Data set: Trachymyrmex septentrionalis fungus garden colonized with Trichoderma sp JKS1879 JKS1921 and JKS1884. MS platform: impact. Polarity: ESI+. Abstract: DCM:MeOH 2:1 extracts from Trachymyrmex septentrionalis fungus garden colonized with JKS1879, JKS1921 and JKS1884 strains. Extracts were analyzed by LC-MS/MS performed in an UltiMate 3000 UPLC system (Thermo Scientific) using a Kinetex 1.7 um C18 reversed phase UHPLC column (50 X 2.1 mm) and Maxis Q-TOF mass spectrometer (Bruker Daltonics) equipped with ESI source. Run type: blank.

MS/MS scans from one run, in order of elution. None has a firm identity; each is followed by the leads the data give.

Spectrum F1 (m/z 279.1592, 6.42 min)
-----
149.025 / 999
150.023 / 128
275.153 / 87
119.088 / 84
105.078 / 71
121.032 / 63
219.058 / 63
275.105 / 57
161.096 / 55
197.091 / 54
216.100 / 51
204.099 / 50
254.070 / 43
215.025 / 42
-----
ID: Ion C16H23O4+, likely [M+H]+ of C16H22O4; structure open. Confidence 0.86.
Possible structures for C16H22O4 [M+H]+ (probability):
Dibutyl phthalate, CCCCOC(=O)c1ccccc1C(=O)OCCCC: 0.32
Diisobutyl phthalate, CC(C)COC(=O)c1ccccc1C(=O)OCC(C)C: 0.04
none of these: 0.64
Peak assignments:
149.025 = C8H5O3+
161.096 = C11H13O+

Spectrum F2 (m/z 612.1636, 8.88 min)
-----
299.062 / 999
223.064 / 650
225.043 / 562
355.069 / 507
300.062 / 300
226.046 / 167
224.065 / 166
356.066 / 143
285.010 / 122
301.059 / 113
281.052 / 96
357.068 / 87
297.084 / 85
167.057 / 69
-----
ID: Reads as siloxane background ion. Confidence 0.95.

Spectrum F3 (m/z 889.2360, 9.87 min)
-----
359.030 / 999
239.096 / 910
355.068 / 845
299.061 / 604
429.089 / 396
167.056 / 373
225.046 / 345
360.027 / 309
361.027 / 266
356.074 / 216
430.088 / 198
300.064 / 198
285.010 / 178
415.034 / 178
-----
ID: Reads as siloxane background ion. Confidence 0.95.

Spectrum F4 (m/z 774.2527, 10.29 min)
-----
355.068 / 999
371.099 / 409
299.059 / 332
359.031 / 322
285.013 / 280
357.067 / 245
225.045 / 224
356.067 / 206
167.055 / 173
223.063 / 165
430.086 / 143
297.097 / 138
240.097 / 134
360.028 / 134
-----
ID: Reads as siloxane background ion. Confidence 0.95.

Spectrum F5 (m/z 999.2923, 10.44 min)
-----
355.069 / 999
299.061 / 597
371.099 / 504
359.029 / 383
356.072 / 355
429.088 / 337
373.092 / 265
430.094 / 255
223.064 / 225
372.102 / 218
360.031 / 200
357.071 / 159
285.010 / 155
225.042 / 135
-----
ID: Reads as siloxane background ion. Confidence 0.95.

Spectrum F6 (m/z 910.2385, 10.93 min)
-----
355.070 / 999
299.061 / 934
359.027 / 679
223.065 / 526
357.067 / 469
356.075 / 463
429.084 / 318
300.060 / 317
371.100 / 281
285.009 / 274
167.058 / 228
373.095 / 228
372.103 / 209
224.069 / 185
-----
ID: Reads as siloxane background ion. Confidence 0.95.

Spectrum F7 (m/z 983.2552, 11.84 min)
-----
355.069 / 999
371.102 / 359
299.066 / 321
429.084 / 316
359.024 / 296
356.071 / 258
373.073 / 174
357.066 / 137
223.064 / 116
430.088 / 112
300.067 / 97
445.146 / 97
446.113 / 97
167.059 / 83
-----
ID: Reads as siloxane background ion. Confidence 0.95.

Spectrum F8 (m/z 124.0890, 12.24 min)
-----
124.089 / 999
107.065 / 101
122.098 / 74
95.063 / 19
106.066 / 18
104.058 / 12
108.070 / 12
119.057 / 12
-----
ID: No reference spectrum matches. No formula scored well.
